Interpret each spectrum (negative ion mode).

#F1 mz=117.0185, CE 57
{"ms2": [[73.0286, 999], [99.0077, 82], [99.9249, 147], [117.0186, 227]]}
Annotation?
Likely Succinic acid, O=C(O)CCC(=O)O (C4H6O4, [M-H]-). Elutes at 73 s.
Chance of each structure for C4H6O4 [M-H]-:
- Succinic acid, O=C(O)CCC(=O)O 0.75
- other 0.25
Fragment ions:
- 117.0186: precursor
- 99.0077: C4H3O3- loss of H2O
- 73.0286: C3H5O2- loss of CO2

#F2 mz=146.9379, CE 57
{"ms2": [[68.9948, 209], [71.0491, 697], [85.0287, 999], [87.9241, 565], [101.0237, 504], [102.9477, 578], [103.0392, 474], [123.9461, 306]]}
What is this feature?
Reads as iron adduct ion (FeC2H3O4-). A better scan would help confirm this. The spectrum may be mixed. Elutes at 74 s.

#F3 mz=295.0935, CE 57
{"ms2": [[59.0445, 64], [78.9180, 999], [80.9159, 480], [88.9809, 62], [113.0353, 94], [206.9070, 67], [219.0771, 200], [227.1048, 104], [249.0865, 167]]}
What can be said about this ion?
Tentative composition C13H15N2O6-. Elutes at 77 s.

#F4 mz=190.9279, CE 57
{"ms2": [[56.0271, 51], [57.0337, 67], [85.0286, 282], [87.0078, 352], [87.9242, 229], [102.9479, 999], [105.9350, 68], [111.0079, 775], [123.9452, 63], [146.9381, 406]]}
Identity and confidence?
Reads as inorganic or metal-containing ion. The spectrum may be mixed. Elutes at 77 s.

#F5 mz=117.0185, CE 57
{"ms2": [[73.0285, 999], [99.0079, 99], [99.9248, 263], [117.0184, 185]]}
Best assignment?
Likely Succinic acid, O=C(O)CCC(=O)O (C4H6O4, [M-H]-). Elutes at 77 s.
Chance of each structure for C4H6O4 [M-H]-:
- Succinic acid, O=C(O)CCC(=O)O 0.75
- other 0.25
Fragment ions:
- 117.0184: precursor
- 99.0079: C4H3O3- loss of H2O
- 73.0285: C3H5O2- loss of CO2

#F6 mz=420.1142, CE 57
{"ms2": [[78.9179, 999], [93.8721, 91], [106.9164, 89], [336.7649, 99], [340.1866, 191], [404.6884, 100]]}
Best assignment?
Tentative composition C17H23BrN7O-. A better scan would help confirm this. Elutes at 78 s.
Fragment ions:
- 340.1866: C17H22N7O- loss of HBr
- 78.9179: Br-

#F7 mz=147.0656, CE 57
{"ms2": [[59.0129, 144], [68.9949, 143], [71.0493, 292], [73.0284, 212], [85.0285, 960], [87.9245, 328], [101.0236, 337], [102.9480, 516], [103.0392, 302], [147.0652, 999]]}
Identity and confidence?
Tentative composition C6H11O4-. Elutes at 74 s.
Fragment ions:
- 147.0652: precursor
- 103.0392: C4H7O3- loss of C2H4O
- 101.0236: C4H5O3- loss of C2H6O
- 85.0285: C4H5O2- loss of C2H6O2
- 73.0284: C3H5O2- loss of C3H6O2
- 71.0493: C4H7O- loss of C2H4O3
- 59.0129: C2H3O2- loss of C4H8O2

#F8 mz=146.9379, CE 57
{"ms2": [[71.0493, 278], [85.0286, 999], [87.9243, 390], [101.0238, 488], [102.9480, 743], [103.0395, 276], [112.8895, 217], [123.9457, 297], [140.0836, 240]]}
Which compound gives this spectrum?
Reads as iron adduct ion (FeC2H3O4-). A better scan would help confirm this. The spectrum may be mixed. Elutes at 79 s.

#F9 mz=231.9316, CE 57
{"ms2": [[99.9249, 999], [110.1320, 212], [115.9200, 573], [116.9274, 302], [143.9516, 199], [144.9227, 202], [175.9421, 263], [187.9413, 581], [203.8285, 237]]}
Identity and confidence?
Reads as inorganic or metal-containing ion. Elutes at 73 s.

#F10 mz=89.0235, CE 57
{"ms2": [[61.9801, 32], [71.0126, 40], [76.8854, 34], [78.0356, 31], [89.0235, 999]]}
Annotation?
Composition C3H5O3-; not identified further. A better scan would help confirm this. Elutes at 73 s.

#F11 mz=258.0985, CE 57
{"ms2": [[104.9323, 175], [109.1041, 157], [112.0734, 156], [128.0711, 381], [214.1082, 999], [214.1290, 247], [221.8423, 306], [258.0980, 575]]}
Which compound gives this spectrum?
Tentative composition C11H16NO6-. A better scan would help confirm this. Elutes at 75 s.
Fragment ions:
- 258.0980: precursor
- 214.1082: C10H16NO4- loss of CO2
- 128.0711: C6H10NO2-

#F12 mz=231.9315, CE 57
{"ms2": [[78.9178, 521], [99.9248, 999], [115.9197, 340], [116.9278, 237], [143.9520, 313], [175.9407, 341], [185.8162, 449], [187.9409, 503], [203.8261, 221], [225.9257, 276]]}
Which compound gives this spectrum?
Reads as inorganic or metal-containing ion. A better scan would help confirm this. Elutes at 78 s.

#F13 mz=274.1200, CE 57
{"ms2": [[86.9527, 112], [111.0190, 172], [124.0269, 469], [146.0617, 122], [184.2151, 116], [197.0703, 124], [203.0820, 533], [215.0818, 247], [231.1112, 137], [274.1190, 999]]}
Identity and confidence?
[M-H]- of C14H17N3O3; a weak lead is Cyclo(S-Phe-S-Gln), NC(=O)CCC1NC(=O)C(Cc2ccccc2)NC1=O or something close to it. Likely class: Carboxylic acids and derivatives. Elutes at 78 s.
Chance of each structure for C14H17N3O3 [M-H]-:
- Cyclo(S-Phe-S-Gln), NC(=O)CCC1NC(=O)C(Cc2ccccc2)NC1=O 0.70
- other 0.30
Fragment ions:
- 274.1190: precursor
- 231.1112: C13H15N2O2- loss of HNCO
- 215.0818: C12H11N2O2- loss of C2H5NO
- 203.0820: C11H11N2O2- loss of C3H5NO
- 197.0703: C12H9N2O- loss of C2H7NO2
- 111.0190: C4H3N2O2-

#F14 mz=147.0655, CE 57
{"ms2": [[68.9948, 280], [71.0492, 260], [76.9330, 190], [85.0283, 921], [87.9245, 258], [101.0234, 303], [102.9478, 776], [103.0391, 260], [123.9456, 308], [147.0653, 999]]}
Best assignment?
Tentative composition C6H11O4-. Elutes at 78 s.

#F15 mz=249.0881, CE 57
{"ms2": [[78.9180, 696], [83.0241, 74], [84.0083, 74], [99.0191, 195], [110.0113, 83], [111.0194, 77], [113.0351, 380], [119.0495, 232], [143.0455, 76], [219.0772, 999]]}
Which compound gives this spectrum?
[M-H]- of C12H14N2O4; probably Cyclo-(D-seryl-tyrosyl), O=C1NC(Cc2ccc(O)cc2)C(=O)NC1CO or a near isomer. Likely class: Carboxylic acids and derivatives. Elutes at 77 s.
Chance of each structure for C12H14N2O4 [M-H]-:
- Cyclo-(D-seryl-tyrosyl), O=C1NC(Cc2ccc(O)cc2)C(=O)NC1CO 0.75
- other 0.25
Fragment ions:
- 219.0772: C11H11N2O3- loss of CH2O
- 143.0455: C5H7N2O3-
- 119.0495: C8H7O-
- 113.0351: C4H5N2O2-
- 111.0194: C4H3N2O2-
- 99.0191: C3H3N2O2-
- 84.0083: C3H2NO2-
- 83.0241: C3H3N2O-

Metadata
MS platform: Thermo Q Exactive HF hybrid Orbitrap
Run details: run type: pooled QC; material: Media; chromatography: HILIC; ACQUITY UPLC BEH Amide (150 x 2.1mm,1.7um); sample source: bacterial growth media; factor: Pool
Dataset: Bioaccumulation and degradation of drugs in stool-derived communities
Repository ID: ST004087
